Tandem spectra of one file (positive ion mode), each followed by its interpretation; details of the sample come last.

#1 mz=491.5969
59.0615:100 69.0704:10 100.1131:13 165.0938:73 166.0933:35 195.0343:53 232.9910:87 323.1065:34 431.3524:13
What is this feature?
Fragments with one fitting formula: 100.1131 C6H14N+, 69.0704 C5H9+, 59.0615 C2H7N2+. No confident formula. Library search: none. Elutes at 330 s.

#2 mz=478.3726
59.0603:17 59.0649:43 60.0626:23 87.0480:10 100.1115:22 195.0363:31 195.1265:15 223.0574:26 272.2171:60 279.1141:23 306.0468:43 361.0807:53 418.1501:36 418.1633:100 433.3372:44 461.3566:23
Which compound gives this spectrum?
Fragments with one fitting formula: 100.1115 C6H14N+, 59.0603 C2H7N2+. No confident formula. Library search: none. Elutes at 314 s.

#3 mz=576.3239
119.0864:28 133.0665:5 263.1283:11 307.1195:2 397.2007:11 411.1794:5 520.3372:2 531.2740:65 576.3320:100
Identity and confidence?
Fragments with one fitting formula: 119.0864 C9H11+. Formula candidates: C26H52NNaO9P+ 0.41. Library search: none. Elutes at 126 s.

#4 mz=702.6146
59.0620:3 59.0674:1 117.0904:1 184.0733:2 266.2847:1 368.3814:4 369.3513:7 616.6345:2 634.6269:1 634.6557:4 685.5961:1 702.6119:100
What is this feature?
Probably Cer 43:1;O2, C43H85NO3, as [M+K]+. Another ion of the same compound would help confirm this. (p = 0.86). Elutes at 547 s.
Peak formulas, by exact mass: m/z 117.0904 C6H13O2+; m/z 184.0733 C7H15KNO2+; m/z 266.2847 C18H36N+; m/z 369.3513 C27H45+; m/z 634.6557 C42H84NO2+; m/z 685.5961 C43H82KO3+; m/z 702.6119 precursor

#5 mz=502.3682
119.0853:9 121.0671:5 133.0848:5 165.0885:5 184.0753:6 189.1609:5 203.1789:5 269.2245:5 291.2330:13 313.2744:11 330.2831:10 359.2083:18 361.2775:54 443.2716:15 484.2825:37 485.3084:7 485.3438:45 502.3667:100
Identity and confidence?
Neutral losses: NH3 to 485.3438. Fragments with one fitting formula: 119.0853 C9H11+. No confident formula. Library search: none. Elutes at 90 s.

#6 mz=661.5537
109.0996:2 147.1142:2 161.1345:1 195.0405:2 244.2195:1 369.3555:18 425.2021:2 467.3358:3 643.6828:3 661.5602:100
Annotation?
Tentative composition C45H73O3+. Another ion of the same compound would help confirm this. Elutes at 588 s.

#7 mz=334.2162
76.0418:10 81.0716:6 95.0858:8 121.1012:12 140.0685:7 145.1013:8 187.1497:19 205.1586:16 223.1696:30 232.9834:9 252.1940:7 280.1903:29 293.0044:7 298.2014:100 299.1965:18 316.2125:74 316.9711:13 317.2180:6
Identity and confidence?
Fragments with one fitting formula: 145.1013 C11H13+, 121.1012 C9H13+, 95.0858 C7H11+. No confident formula. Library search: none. Elutes at 759 s.

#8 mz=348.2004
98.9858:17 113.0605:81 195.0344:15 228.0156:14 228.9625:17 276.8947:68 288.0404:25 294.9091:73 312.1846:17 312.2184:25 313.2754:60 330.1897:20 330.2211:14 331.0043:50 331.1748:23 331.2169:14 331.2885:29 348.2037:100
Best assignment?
Neutral losses: NH3 to 331.1748, H2O to 330.1897. No confident formula. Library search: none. Elutes at 1061 s.

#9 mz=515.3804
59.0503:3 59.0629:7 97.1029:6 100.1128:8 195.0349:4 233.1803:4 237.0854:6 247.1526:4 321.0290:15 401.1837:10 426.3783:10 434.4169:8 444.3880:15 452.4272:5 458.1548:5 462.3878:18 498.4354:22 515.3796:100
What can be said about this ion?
Fragments with one fitting formula: 100.1128 C6H14N+, 59.0503 C3H7O+. No confident formula. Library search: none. Elutes at 129 s.

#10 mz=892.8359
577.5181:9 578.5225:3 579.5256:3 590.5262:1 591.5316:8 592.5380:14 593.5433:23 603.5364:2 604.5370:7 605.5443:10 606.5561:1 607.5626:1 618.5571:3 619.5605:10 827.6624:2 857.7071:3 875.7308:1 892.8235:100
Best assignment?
Ion formula C56H110NO6+; adduct and structure open. This scan alone may not settle the call. Elutes at 650 s.

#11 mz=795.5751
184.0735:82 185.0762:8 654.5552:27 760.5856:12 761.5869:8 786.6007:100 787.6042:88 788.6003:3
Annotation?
Tentative composition C45H81NO8P+. The selected precursor is its M+1 isotope peak. Elutes at 430 s.

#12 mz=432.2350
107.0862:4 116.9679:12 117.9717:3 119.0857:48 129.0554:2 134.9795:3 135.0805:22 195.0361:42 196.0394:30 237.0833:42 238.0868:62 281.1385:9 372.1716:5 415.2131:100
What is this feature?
Fragments with one fitting formula: 119.0857 C9H11+. No confident formula. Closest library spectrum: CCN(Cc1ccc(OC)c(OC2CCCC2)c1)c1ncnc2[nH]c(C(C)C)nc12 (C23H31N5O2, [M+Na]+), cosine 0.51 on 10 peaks; too weak to name it. Elutes at 1058 s.

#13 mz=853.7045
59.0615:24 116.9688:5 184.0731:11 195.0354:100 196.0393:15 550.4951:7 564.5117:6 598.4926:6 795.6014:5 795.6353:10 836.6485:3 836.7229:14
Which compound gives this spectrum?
Tentative composition C53H93N2O6+. Another ion of the same compound would help confirm this. Elutes at 566 s.

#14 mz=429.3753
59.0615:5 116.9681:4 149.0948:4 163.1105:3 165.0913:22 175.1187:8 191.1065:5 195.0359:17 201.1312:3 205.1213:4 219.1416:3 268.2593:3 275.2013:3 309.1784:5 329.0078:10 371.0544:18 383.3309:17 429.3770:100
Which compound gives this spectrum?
Ion formula C29H49O2+; adduct and structure open. This scan alone may not settle the call. Elutes at 697 s.

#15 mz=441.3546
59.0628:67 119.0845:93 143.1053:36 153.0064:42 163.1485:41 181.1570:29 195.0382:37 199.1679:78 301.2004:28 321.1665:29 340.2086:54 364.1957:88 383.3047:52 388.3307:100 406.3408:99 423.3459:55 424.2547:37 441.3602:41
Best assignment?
Neutral losses: H2O to 423.3459. Fragments with one fitting formula: 163.1485 C12H19+. No confident formula. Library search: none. Elutes at 93 s.

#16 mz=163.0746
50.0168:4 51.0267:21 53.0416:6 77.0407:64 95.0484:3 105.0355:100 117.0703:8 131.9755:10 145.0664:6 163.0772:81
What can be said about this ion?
Tentative composition C10H11O2+. Possibly formed in the source. Some main peaks are unassigned, so the spectrum may be mixed. Elutes at 33 s.

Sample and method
Organism or sample type: Homo sapiens
Treatment: aromatase inhibitor therapy
Method: positive mode
Clinical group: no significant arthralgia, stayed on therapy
Material: serum
Time: 3 months
Dataset: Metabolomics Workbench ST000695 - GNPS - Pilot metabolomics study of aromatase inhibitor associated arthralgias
